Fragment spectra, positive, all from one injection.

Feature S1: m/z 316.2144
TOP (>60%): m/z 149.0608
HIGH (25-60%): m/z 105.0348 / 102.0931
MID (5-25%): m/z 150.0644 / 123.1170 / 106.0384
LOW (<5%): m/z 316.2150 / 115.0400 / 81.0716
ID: C16H30NO5+; most likely C16H29NO5 as [M+H]+. No structure assigned. A better scan would help confirm this. tR 139 s.
Fragment ions: 102.0931 C5H12NO+ | 105.0348 C7H5O+ | 115.0400 C5H7O3+ | 123.1170 C9H15+ | 149.0608 C9H9O2+ | 316.2150 C16H30NO5+ precursor
Chance of each structure for C16H29NO5 [M+H]+: COC(=O)CCC(=O)OCCN1C(C)(C)CC(O)CC1(C)C (0.09) | CC1(C)CC(OC(=O)CCCC(=O)O)CC(C)(C)N1CCO (in silico) (0.03) | none of these (0.88)

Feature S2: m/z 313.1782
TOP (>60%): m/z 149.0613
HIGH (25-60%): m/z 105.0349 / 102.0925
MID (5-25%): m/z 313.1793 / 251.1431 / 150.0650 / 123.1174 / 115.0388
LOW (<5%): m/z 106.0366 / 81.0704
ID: Formula candidates: C15H25N2O5+ (86% of fragment height). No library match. tR 143 s.

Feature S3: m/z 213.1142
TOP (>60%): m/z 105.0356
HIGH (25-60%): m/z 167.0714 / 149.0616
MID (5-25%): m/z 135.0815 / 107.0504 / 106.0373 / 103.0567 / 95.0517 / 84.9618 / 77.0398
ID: C11H17O4+; most likely C11H16O4 as [M+H]+. No structure assigned. tR 147 s.
Fragment ions: 77.0398 C6H5+ | 105.0356 C7H5O+ | 107.0504 C7H7O+ | 135.0815 C9H11O+ (C2H6O3 lost) | 149.0616 C9H9O2+ (C2H8O2 lost) | 167.0714 C9H11O3+ (C2H6O lost)
Chance of each structure for C11H16O4 [M+H]+: 4-(3-hydroxypropyl)-2,6-dimethoxyphenol, COc1cc(CCCO)cc(OC)c1O (0.11) | 2-[2-hydroxyethoxy(phenyl)methoxy]ethanol, OCCOC(OCCO)c1ccccc1 (0.04) | none of these (0.85)

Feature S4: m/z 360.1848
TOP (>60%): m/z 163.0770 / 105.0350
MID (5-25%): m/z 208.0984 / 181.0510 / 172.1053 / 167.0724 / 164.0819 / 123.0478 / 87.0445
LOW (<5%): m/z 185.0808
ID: Tentative composition C20H26NO5+. A better scan would help confirm this. tR 148 s.
Fragment ions: 87.0445 C4H7O2+ | 105.0350 C7H5O+ | 163.0770 C10H11O2+ | 167.0724 C9H11O3+ | 181.0510 C9H9O4+ | 185.0808 C9H13O4+ | 208.0984 C11H14NO3+

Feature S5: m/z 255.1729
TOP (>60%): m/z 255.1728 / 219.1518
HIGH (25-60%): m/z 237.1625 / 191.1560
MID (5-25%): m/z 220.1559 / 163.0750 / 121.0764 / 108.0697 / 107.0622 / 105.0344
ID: C13H23N2O3+; most likely C13H22N2O3 as [M+H]+. No structure assigned. tR 149 s.
Fragment ions: 105.0344 C7H5O+ | 107.0622 C6H7N2+ | 121.0764 C7H9N2+ | 163.0750 C10H11O2+ (C3H12N2O lost) | 191.1560 C12H19N2+ (CH2O2 + H2O lost) | 219.1518 C13H19N2O+ (2 H2O lost) | 237.1625 C13H21N2O2+ (H2O lost) | 255.1728 C13H23N2O3+ precursor
Chance of each structure for C13H22N2O3 [M+H]+: O=C(O)CCCCCCCCC(O)c1cnc[nH]1 (in silico) (0.11) | none of these (0.89)

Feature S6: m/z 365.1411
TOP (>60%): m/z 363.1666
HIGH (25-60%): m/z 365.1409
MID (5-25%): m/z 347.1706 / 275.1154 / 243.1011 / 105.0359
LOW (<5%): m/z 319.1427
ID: Composition C20H22NaO5+; not identified further. Another ion of the same compound would help confirm this. Some main peaks are unassigned, so the spectrum may be mixed. tR 154 s.

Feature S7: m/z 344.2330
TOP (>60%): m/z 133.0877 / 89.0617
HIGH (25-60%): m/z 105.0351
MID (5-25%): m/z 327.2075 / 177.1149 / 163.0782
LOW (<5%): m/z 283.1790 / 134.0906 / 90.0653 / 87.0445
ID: Tentative composition C15H30N5O4+. Another ion of the same compound would help confirm this. tR 157 s.
Fragment ions: 105.0351 C7H5O+ | 283.1790 C13H23N4O3+ (C2H7NO lost)

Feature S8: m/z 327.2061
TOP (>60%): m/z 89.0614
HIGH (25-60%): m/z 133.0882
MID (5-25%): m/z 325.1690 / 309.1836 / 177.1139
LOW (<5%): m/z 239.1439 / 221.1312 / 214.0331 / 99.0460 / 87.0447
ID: C15H27N4O4+; most likely C15H26N4O4 as [M+H]+. No structure assigned. A better scan would help confirm this. tR 157 s.
Fragment ions: 87.0447 C4H7O2+ | 99.0460 C5H7O2+
Chance of each structure for C15H26N4O4 [M+H]+: CC=C(N)C(=O)N1CCCC1C(=O)NC(CCCCN)C(=O)O (in silico) (0.11) | none of these (0.89)

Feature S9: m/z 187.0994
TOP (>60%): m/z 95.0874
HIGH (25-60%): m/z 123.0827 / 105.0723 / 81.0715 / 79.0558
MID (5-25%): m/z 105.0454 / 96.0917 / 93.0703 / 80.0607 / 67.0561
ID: Neutral losses: CH2O2 + H2O to 123.0827. Small ions: 95.0874 C7H11+, 81.0715 C6H9+, 79.0558 C6H7+, 67.0561 C5H7+. No formula scored well. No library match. tR 159 s.

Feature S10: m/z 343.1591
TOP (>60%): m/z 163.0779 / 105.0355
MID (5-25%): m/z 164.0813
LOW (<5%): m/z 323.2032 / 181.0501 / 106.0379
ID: Formula candidates: C18H23N4OS+ (83% of fragment height). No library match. tR 166 s.

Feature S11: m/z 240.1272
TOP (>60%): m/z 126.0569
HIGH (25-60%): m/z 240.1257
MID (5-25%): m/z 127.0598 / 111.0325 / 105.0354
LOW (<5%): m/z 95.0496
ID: Small ions: 126.0569 C6H8NO2+. Formula candidates: C9H22NO4S+ (59% of fragment height). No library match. tR 169 s.

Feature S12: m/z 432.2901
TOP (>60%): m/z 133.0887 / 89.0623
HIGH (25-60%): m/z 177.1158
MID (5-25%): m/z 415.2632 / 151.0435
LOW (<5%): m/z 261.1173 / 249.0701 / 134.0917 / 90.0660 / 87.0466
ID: Tentative composition C24H38N3O4+. A better scan would help confirm this. tR 180 s.
Fragment ions: 415.2632 C24H35N2O4+ (NH3 lost)

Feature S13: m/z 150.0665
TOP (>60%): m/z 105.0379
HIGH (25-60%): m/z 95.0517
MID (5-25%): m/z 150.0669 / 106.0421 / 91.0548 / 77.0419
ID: C7H8N3O+; most likely C7H7N3O as [M+H]+. No structure assigned. Some main peaks are unassigned, so the spectrum may be mixed. tR 183 s.

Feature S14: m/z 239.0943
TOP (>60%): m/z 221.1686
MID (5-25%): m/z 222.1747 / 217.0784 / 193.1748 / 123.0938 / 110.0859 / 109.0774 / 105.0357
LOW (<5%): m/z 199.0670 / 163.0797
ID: Small ions: 123.0938 C7H11N2+, 109.0774 C6H9N2+. No formula scored well. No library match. tR 184 s.

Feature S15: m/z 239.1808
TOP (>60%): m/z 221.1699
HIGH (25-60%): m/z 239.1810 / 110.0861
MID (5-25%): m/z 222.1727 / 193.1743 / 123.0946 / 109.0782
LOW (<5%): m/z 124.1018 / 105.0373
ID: Neutral losses: H2O to 221.1699, CH2O2 to 193.1743. No formula scored well. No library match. tR 185 s.

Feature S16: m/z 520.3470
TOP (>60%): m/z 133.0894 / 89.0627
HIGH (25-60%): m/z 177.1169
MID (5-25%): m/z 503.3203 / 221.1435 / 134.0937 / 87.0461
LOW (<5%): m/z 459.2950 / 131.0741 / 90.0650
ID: Neutral losses: NH3 to 503.3203. Small ions: 87.0461 C4H7O2+. No formula scored well. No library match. tR 193 s.

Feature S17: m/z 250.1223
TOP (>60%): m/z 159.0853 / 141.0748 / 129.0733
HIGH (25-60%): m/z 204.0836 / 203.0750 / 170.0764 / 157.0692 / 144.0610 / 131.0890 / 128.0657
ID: Formula candidates: C9H20N3O3S+ (96% of fragment height). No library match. tR 197 s.

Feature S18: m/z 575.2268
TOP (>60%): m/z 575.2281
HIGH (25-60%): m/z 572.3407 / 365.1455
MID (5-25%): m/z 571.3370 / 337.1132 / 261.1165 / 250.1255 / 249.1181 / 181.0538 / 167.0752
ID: Tentative composition C31H36NaO9+. A better scan would help confirm this. Some main peaks are unassigned, so the spectrum may be mixed. tR 197 s.

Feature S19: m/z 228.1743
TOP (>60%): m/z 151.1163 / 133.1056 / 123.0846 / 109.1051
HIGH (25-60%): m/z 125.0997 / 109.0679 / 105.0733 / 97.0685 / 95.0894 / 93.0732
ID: No formula scored well. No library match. tR 205 s.

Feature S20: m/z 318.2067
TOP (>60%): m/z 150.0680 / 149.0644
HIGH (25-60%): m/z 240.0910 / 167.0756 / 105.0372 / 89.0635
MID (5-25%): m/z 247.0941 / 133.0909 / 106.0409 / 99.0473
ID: Composition C19H28NO3+; not identified further. Some main peaks are unassigned, so the spectrum may be mixed. tR 208 s.

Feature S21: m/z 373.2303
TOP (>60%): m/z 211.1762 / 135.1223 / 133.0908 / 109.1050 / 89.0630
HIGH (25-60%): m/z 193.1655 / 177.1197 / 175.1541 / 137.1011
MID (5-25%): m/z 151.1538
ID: Neutral losses: C6H10O5 to 211.1762, C6H12O6 to 193.1655. No formula scored well. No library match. tR 216 s.

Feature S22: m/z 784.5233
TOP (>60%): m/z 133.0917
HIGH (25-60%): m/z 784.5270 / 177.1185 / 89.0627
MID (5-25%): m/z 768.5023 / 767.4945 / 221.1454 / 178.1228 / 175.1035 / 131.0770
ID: Neutral losses: NH3 to 767.4945. No formula scored well. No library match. tR 222 s.

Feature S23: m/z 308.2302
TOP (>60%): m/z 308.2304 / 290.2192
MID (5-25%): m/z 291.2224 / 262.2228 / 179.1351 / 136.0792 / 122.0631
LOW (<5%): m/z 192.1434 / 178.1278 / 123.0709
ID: Neutral losses: H2O to 290.2192, CH2O2 to 262.2228. No formula scored well. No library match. tR 254 s.

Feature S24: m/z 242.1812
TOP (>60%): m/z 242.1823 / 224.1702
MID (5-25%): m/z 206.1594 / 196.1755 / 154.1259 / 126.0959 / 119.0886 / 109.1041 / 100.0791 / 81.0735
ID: Neutral losses: H2O to 224.1702, 2 H2O to 206.1594, CH2O2 to 196.1755. No formula scored well. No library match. tR 255 s.

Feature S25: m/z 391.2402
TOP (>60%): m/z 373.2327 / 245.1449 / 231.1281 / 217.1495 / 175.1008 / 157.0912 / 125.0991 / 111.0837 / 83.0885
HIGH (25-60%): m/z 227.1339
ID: Neutral losses: H2O to 373.2327. No formula scored well. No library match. tR 266 s.

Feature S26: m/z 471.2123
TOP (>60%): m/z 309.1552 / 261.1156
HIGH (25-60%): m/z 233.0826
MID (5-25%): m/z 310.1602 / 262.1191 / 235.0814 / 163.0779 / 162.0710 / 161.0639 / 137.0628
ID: C23H32N2NaO7+; most likely C23H32N2O7 as [M+Na]+. No structure assigned. Another ion of the same compound would help confirm this. tR 268 s.
Fragment ions: 233.0826 C13H13O4+ | 261.1156 C15H17O4+

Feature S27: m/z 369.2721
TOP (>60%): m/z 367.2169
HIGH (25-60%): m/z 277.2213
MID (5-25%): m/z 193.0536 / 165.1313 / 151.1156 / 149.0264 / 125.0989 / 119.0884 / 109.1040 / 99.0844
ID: No formula scored well. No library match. tR 270 s.

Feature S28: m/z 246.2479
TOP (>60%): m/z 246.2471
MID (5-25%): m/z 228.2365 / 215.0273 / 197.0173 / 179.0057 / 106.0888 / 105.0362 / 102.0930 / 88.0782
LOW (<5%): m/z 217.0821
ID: Neutral losses: H2O to 228.2365. No formula scored well. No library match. tR 276 s.

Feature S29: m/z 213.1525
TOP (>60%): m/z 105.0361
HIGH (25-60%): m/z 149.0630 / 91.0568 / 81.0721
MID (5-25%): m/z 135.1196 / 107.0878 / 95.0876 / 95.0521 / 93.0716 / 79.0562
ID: Small ions: 93.0716 C7H9+, 79.0562 C6H7+. No formula scored well. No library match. tR 281 s.

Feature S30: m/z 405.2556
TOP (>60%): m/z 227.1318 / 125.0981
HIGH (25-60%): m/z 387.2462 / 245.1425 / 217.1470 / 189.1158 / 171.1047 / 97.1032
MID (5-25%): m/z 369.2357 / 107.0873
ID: Neutral losses: H2O to 387.2462, 2 H2O to 369.2357. Small ions: 125.0981 C8H13O+, 107.0873 C8H11+, 97.1032 C7H13+. Formula candidates: C23H37N2O2S+ (91% of fragment height). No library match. tR 282 s.

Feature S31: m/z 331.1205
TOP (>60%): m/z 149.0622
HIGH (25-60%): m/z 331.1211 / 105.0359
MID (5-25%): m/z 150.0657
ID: Tentative composition C18H19O6+. A better scan would help confirm this. Some main peaks are unassigned, so the spectrum may be mixed. tR 287 s.

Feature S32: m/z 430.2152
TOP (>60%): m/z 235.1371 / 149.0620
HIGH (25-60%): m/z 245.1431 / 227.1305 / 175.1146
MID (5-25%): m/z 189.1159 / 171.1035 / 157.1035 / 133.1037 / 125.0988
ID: Formula candidates: C23H32N3O3S+ (82% of fragment height). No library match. tR 287 s.

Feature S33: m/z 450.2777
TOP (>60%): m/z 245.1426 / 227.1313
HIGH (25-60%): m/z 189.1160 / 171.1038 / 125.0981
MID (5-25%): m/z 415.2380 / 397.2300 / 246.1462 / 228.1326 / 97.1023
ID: Neutral losses: H2O + NH3 to 415.2380. Small ions: 125.0981 C8H13O+, 97.1023 C7H13+. No formula scored well. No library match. tR 289 s.

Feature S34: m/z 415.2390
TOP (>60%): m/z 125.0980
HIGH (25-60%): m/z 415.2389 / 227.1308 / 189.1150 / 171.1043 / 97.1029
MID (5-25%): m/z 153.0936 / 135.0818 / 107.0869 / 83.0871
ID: Small ions: 125.0980 C8H13O+, 107.0869 C8H11+, 97.1029 C7H13+, 83.0871 C6H11+. No formula scored well. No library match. tR 292 s.

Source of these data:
Sample origin: Homo sapiens
Instrument: maXis
Study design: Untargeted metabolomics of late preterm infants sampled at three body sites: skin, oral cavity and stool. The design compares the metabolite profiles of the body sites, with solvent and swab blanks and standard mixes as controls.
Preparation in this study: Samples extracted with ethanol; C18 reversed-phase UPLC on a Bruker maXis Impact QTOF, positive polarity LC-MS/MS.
Clinical group: healthy late preterm infant
Method: C18 RP-UPLC maXis Impact positive mode
Material: oral cavity swab
MassIVE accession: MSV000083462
